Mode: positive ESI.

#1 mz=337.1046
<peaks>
67.0545/4 [C5H7+]
69.0700/4 [C5H9+]
81.0700/8 [C6H9+]
93.0699/12 [C7H9+]
95.0855/8 [C7H11+]
99.0804/5 [C6H11O+]
107.0854/6 [C8H11+]
109.1011/4 [C8H13+]
111.0806/4 [C7H11O+]
123.0803/4 [C8H11O+]
133.1011/6 [C10H13+]
147.1167/4 [C11H15+]
294.2425/4
337.1046/100 [precursor]
</peaks>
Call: Tentative composition C18H18NaO5+. Retention 345 s.

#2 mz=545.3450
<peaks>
59.0496/18 [C3H7O+]
81.0699/9 [C6H9+]
93.0700/11 [C7H9+]
95.0854/12 [C7H11+]
107.0855/10 [C8H11+]
125.0959/17 [C8H13O+]
133.1014/10 [C10H13+]
179.0677/22 [C8H12NaO3+]
194.1279/9
259.0338/26
315.0971/51
429.2630/9
471.1746/10
545.3437/100 [precursor]
</peaks>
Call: Tentative composition C30H50NaO7+. This ion alone may not settle the call. Retention 346 s.

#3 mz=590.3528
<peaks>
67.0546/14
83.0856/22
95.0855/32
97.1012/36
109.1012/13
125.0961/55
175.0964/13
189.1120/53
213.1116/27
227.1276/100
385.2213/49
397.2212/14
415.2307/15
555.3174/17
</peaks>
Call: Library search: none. Candidate ion formulas, none certain: C29H52NO11+, score 0.79. If C29H52NO11+: fragment formulas: 555.3174 C29H47O10+, 397.2212 C21H33O7+, 385.2213 C20H33O7+, 227.1276 C12H19O4+, 213.1116 C11H17O4+, 189.1120 C9H17O4+, 175.0964 C8H15O4+, 125.0961 C8H13O+, 109.1012 C8H13+, 97.1012 C7H13+, 95.0855 C7H11+, 83.0856 C6H11+, 67.0546 C5H7+. Retention 347 s.

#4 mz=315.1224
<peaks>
81.0700/4 [C6H9+]
105.0334/23 [C7H5O+ benzoyl]
149.0596/100 [C9H9O2+]
</peaks>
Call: [M+H]+ of C18H18O5, probably Diethylene glycol dibenzoate, O=C(OCCOCCOC(=O)c1ccccc1)c1ccccc1. Retention 347 s.
Ranked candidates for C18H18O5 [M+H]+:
Diethylene glycol dibenzoate, O=C(OCCOCCOC(=O)c1ccccc1)c1ccccc1 76%
not listed 24%

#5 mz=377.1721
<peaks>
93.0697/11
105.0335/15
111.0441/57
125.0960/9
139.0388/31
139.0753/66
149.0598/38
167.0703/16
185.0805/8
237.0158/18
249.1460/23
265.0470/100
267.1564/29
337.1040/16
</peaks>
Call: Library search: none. Candidate ion formulas, none certain: C17H30O7P+, score 0.25; C22H26NaO4+, score 0.08. By mass alone: 167.0703 C9H11O3+, 139.0753 C8H11O2+, 139.0388 C7H7O3+, 125.0960 C8H13O+, 111.0441 C6H7O2+, 93.0697 C7H9+. Retention 348 s.

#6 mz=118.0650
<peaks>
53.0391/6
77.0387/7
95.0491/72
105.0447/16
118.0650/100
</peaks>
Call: Tentative composition C8H8N+. Retention 348 s.

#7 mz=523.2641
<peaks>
57.0703/13 [C4H9+]
97.1011/13 [C7H13+]
107.0855/13 [C8H11+]
109.1010/11 [C8H13+]
125.0961/17 [C8H13O+]
152.9946/14 [C3H6O5P+]
162.9791/15 [C4H4O5P+]
180.9895/67 [C4H6O6P+]
216.9901/15 [C7H6O6P+]
219.0056/15 [C7H8O6P+]
235.0000/48 [C7H8O7P+]
244.9845/19 [C8H6O7P+]
262.9950/100 [C8H8O8P+]
319.0579/20
</peaks>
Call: Tentative composition C24H44O10P+. Retention 348 s.
Ranked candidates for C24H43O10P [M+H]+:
CCCCOC(=O)CC(C(=O)OCCCC)P(=O)(O)C(CC(=O)OCCCC)C(=O)OCCCC (in silico) 22%
not listed 78%

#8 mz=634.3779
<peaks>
83.0857/21 [C6H11+]
97.1011/65 [C7H13+]
121.1008/42 [C9H13+]
125.0960/97 [C8H13O+]
139.1116/42 [C9H15O+]
153.0909/25 [C9H13O2+]
189.1119/70 [C9H17O4+]
203.1279/47 [C10H19O4+]
227.1277/100 [C12H19O4+]
241.1433/68 [C13H21O4+]
397.2224/28 [C21H33O7+]
411.2378/54 [C22H35O7+]
415.2329/33 [C21H35O8+]
429.2503/61
</peaks>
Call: Tentative composition C31H56NO12+. Retention 349 s.

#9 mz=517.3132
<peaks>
81.0700/15 [C6H9+]
93.0697/9 [C7H9+]
95.0854/11 [C7H11+]
99.0442/8 [C5H7O2+]
107.0855/20 [C8H11+]
109.1012/12 [C8H13+]
123.0805/9 [C8H11O+]
123.1170/9 [C9H15+]
127.1120/9 [C8H15O+]
133.1009/10 [C10H13+]
145.1013/8 [C11H13+]
163.1115/9 [C11H15O+]
193.1203/14 [C10H18NaO2+]
517.3156/100 [precursor]
</peaks>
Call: Tentative composition C28H46NaO7+. Retention 350 s.

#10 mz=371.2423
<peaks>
55.0547/17 [C4H7+]
57.0703/100 [C4H9+]
67.0545/17 [C5H7+]
81.0700/10 [C6H9+]
83.0856/21 [C6H11+]
97.1011/67 [C7H13+]
107.0855/17 [C8H11+]
109.1012/20 [C8H13+]
125.0960/72 [C8H13O+]
127.1116/44 [C8H15O+]
171.1013/9 [C9H15O3+]
189.1119/49 [C9H17O4+]
227.1276/14 [C12H19O4+]
371.2419/39 [precursor]
</peaks>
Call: Tentative composition C20H35O6+. Retention 350 s.

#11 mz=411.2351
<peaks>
57.0704/9 [C4H9+]
67.0545/6 [C5H7+]
81.0701/7 [C6H9+]
93.0698/6 [C7H9+]
95.0855/6 [C7H11+]
97.1010/8 [C7H13+]
107.0854/7 [C8H11+]
109.1014/7 [C8H13+]
121.1009/6 [C9H13+]
125.0960/9 [C8H13O+]
127.1118/14 [C8H15O+]
201.1480/21 [C11H21O3+]
211.0941/40 [C9H16NaO4+]
411.2353/100 [precursor]
</peaks>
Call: Tentative composition C20H36NaO7+. Retention 351 s.

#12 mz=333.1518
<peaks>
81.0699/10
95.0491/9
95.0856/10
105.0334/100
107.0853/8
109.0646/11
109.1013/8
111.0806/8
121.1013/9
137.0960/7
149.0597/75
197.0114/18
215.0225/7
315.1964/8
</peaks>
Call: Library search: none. Candidate ion formulas, none certain: C19H25O3S+, score 0.27; C13H26NaO8+, score 0.19. By mass alone: 137.0960 C9H13O+, 121.1013 C9H13+, 111.0806 C7H11O+, 109.1013 C8H13+, 109.0646 C7H9O+, 107.0853 C8H11+, 95.0856 C7H11+, 95.0491 C6H7O+, 81.0699 C6H9+. Retention 352 s.

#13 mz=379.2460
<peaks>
81.0701/6 [C6H9+]
93.0698/7 [C7H9+]
95.0854/8 [C7H11+]
107.0856/7 [C8H11+]
109.0648/6 [C7H9O+]
109.1011/8 [C8H13+]
111.0801/6 [C7H11O+]
121.1009/6 [C9H13+]
125.0960/19 [C8H13O+]
149.0597/13 [C9H9O2+]
165.1276/6 [C11H17O+]
209.1164/13 [C12H17O3+]
361.2372/7 [C22H33O4+ (loss of H2O)]
379.2459/100 [precursor]
</peaks>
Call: Likely formula C22H34O5 ([M+H]+, ion C22H35O5+). Retention 353 s.

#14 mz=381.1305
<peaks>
55.0547/3 [C4H7+]
81.0699/5 [C6H9+]
93.0696/3 [C7H9+]
95.0855/4 [C7H11+]
97.1011/2 [C7H13+]
107.0855/4 [C8H11+]
109.1012/4 [C8H13+]
123.0417/11 [C5H8NaO2+]
125.0958/4 [C8H13O+]
133.1011/3 [C10H13+]
147.1169/2 [C11H15+]
165.0887/2 [C8H14NaO2+]
321.2035/4
381.1305/100 [precursor]
</peaks>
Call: Likely formula C20H22O6 ([M+Na]+, ion C20H22NaO6+). Retention 354 s.
Ranked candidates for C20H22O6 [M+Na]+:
pinoresinol, COc1cc(C2OCC3C(c4ccc(O)c(OC)c4)OCC23)ccc1O 20%
not listed 80%

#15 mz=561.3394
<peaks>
95.0856/11 [C7H11+]
107.0854/13 [C8H11+]
109.1011/9 [C8H13+]
125.0961/19 [C8H13O+]
133.1011/10 [C10H13+]
149.0963/10 [C10H13O+]
189.1125/8 [C9H17O4+]
193.1198/8 [C10H18NaO2+]
345.2026/20 [C19H30NaO4+]
351.2146/16 [C18H32NaO5+]
401.2297/12 [C22H34NaO5+]
419.2405/9 [C22H36NaO6+]
445.2524/10
561.3381/100 [precursor]
</peaks>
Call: Tentative composition C30H50NaO8+. Retention 355 s.

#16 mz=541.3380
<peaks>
55.0547/21 [C4H7+]
67.0545/66 [C5H7+]
81.0701/21 [C6H9+]
83.0856/23 [C6H11+]
97.1012/69 [C7H13+]
107.0853/20 [C8H11+]
109.1011/93 [C8H13+]
125.0961/100 [C8H13O+]
153.0909/22 [C9H13O2+]
171.1013/13
189.1120/85
227.1274/23
369.2267/32
541.3386/24 [precursor]
</peaks>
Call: Tentative composition C26H51N2NaO6P+. This ion alone may not settle the call. Retention 355 s.

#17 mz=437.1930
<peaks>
69.0701/25 [C5H9+]
81.0700/22 [C6H9+]
93.0699/30 [C7H9+]
95.0857/26 [C7H11+]
107.0854/33 [C8H11+]
109.1010/33 [C8H13+]
119.0853/24 [C9H11+]
121.1013/18 [C9H13+]
125.0959/22 [C8H13O+]
127.1115/17 [C8H15O+]
133.1009/19 [C10H13+]
135.1164/17 [C10H15+]
147.1167/21 [C11H15+]
437.1951/100 [precursor]
</peaks>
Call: Likely formula C21H34O7 ([M+K]+, ion C21H34KO7+). Retention 357 s.

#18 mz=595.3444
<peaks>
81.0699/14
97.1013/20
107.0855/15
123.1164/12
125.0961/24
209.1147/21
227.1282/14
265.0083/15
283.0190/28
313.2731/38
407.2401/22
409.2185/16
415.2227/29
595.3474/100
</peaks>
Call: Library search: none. No formula scored well. By mass alone: 125.0961 C8H13O+, 123.1164 C9H15+, 107.0855 C8H11+, 97.1013 C7H13+, 81.0699 C6H9+. Retention 358 s.

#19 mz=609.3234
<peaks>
55.0547/24 [C4H7+]
67.0546/33 [C5H7+]
81.0698/30 [C6H9+]
83.0856/32 [C6H11+]
97.1012/84 [C7H13+]
107.0855/25 [C8H11+]
109.1010/33 [C8H13+]
125.0960/99 [C8H13O+]
189.1121/59 [C9H17O4+]
195.0993/27 [C9H16NaO3+]
211.0938/43 [C9H16NaO4+]
227.1273/50 [C12H19O4+]
421.2135/51
609.3237/100 [precursor]
</peaks>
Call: Tentative composition C30H50NaO11+. Retention 359 s.

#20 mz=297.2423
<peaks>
57.0703/58 [C4H9+]
67.0545/62 [C5H7+]
69.0701/37 [C5H9+]
81.0700/100 [C6H9+]
83.0856/39 [C6H11+]
93.0698/40 [C7H9+]
95.0854/84 [C7H11+]
107.0853/38 [C8H11+]
109.1011/59 [C8H13+]
121.1012/40 [C9H13+]
125.0961/33 [C8H13O+]
135.1167/45 [C10H15+]
261.2209/35 [C18H29O+ (loss of 2 H2O)]
279.2320/69 [C18H31O2+ (loss of H2O)]
</peaks>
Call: Tentatively the lipid FA 18:1;O2 (C18H34O4, [M+H-H2O]+). Retention 359 s.

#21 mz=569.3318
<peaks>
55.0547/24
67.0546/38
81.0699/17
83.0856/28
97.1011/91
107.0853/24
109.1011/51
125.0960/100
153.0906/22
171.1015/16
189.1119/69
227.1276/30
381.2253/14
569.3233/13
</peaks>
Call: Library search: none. Candidate ion formulas, none certain: C30H49O10+, score 0.89. If C30H49O10+: assigned ions: 227.1276 C12H19O4+, 189.1119 C9H17O4+, 171.1015 C9H15O3+, 153.0906 C9H13O2+, 125.0960 C8H13O+, 109.1011 C8H13+, 107.0853 C8H11+, 97.1011 C7H13+, 83.0856 C6H11+, 81.0699 C6H9+, 67.0546 C5H7+, 55.0547 C4H7+. Retention 360 s.

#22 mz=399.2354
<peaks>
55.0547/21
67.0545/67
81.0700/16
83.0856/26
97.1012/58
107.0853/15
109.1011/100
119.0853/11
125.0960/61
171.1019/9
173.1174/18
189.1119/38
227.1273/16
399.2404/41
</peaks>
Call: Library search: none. Candidate ion formulas, none certain: C19H36NaO7+, score 0.18. By mass alone: 173.1174 C9H17O3+, 171.1019 C9H15O3+, 125.0960 C8H13O+, 119.0853 C9H11+, 109.1011 C8H13+, 107.0853 C8H11+, 97.1012 C7H13+, 83.0856 C6H11+, 81.0700 C6H9+, 67.0545 C5H7+, 55.0547 C4H7+. Retention 360 s.

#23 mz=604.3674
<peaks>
55.0547/10 [C4H7+]
67.0545/21 [C5H7+]
83.0855/12 [C6H11+]
97.1012/45 [C7H13+]
107.0852/12 [C8H11+]
109.1011/33 [C8H13+]
125.0960/65 [C8H13O+]
171.1012/10 [C9H15O3+]
189.1119/54 [C9H17O4+]
227.1276/100 [C12H19O4+]
381.2280/12 [C21H33O6+]
397.2212/23 [C21H33O7+]
399.2372/47 [C21H35O7+]
415.2332/23 [C21H35O8+]
</peaks>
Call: Tentative composition C30H54NO11+. Retention 360 s.

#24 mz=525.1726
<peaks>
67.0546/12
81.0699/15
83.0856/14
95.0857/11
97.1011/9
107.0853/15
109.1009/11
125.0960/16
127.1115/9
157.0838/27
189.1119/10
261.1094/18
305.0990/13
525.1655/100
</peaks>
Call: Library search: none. Candidate ion formulas, none certain: C26H30NaO10+, score 0.37. By mass alone: 127.1115 C8H15O+, 125.0960 C8H13O+, 109.1009 C8H13+, 107.0853 C8H11+, 97.1011 C7H13+, 95.0857 C7H11+, 83.0856 C6H11+, 81.0699 C6H9+, 67.0546 C5H7+. Retention 361 s.

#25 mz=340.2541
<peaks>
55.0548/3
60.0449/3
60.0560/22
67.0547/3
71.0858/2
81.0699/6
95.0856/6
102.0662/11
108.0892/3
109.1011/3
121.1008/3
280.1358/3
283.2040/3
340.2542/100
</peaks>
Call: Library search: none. No formula scored well. By mass alone: 121.1008 C9H13+, 109.1011 C8H13+, 102.0662 C3H8N3O+, 95.0856 C7H11+, 81.0699 C6H9+, 71.0858 C5H11+, 60.0449 C2H6NO+. Retention 362 s.

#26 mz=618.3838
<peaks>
67.0544/11 [C5H7+]
81.0700/16 [C6H9+]
83.0854/17 [C6H11+]
97.1011/32 [C7H13+]
123.1165/24 [C9H15+]
125.0961/50 [C8H13O+]
133.1013/11 [C10H13+]
187.1325/15 [C10H19O3+]
189.1119/46 [C9H17O4+]
227.1277/100 [C12H19O4+]
397.2210/34 [C21H33O7+]
413.2540/53 [C22H37O7+]
415.2328/30 [C21H35O8+]
583.3461/11 [C31H51O10+ (loss of H2O + NH3)]
</peaks>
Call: Tentative composition C31H56NO11+. Retention 363 s.

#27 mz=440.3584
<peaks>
57.0704/29 [C4H9+]
69.0702/5 [C5H9+]
71.0858/41 [C5H11+]
81.0700/5 [C6H9+]
83.0858/11 [C6H11+]
85.1012/45 [C6H13+]
89.0597/100 [C4H9O2+]
93.0699/6 [C7H9+]
95.0857/5 [C7H11+]
133.0858/55 [C6H13O3+]
177.1122/15 [C8H17O4+]
229.2169/5 [C14H29O2+]
283.1748/18 [C12H27O7+]
423.3313/17 [C22H47O7+ (loss of NH3)]
</peaks>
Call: Tentatively CCCCCCCCCCOCCOCCOCCOCCOCCOCCO or a related isomer (C22H46O7, [M+NH4]+). Class: Organooxygen compounds. Retention 364 s.
Ranked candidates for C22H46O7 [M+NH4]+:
CCCCCCCCCCOCCOCCOCCOCCOCCOCCO 62%
CC(C)CCCCCCCOCCOCCOCCOCCOCCOCCO 6%
not listed 32%

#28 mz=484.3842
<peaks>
57.0704/28 [C4H9+]
60.0560/5
71.0858/40 [C5H11+]
83.0856/10 [C6H11+]
85.1012/44 [C6H13+]
89.0597/100 [C4H9O2+]
99.1167/7 [C7H15+]
107.0856/4 [C8H11+]
133.0859/51 [C6H13O3+]
141.1627/5
177.1116/15 [C8H17O4+]
195.1011/5 [C11H15O3+]
327.2007/9 [C14H31O8+]
467.3566/8 [C24H51O8+ (loss of NH3)]
</peaks>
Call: Tentatively CCCCCCCCCCOCCOCCOCCOCCOCCOCCOCCO or a related isomer (C24H50O8, [M+NH4]+). Class: Organooxygen compounds. Retention 365 s.
Ranked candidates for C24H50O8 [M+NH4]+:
CCCCCCCCCCOCCOCCOCCOCCOCCOCCOCCO 66%
not listed 34%

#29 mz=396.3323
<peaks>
57.0703/37 [C4H9+]
69.0700/8 [C5H9+]
71.0858/36 [C5H11+]
81.0699/8 [C6H9+]
83.0857/12 [C6H11+]
85.1013/48 [C6H13+]
89.0597/100 [C4H9O2+]
97.1009/6 [C7H13+]
109.1007/7 [C8H13+]
119.0856/7 [C9H11+]
133.0859/65 [C6H13O3+]
177.1119/15 [C8H17O4+]
239.1483/30 [C10H23O6+]
379.3059/33 [C20H43O6+ (loss of NH3)]
</peaks>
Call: Tentatively 2-[2-[2-[2-(2-decoxyethoxy)ethoxy]ethoxy]ethoxy]ethanol, CCCCCCCCCCOCCOCCOCCOCCOCCO or a related isomer (C20H42O6, [M+NH4]+). Class: Organooxygen compounds. Retention 365 s.
Ranked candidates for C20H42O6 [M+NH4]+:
2-[2-[2-[2-(2-decoxyethoxy)ethoxy]ethoxy]ethoxy]ethanol, CCCCCCCCCCOCCOCCOCCOCCOCCO 51%
CCCCC(C)CCCCOCCOCCOCCOCCOCCO 6%
CCCCCCC(C)CCOCCOCCOCCOCCOCCO 5%
CC(C)CCCCCCCOCCOCCOCCOCCOCCO 4%
CCCCCC(C)CCCOCCOCCOCCOCCOCCO 4%
not listed 30%

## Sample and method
Source given for the study: environmental samples
Mass spectrometer: Q Exactive
Sample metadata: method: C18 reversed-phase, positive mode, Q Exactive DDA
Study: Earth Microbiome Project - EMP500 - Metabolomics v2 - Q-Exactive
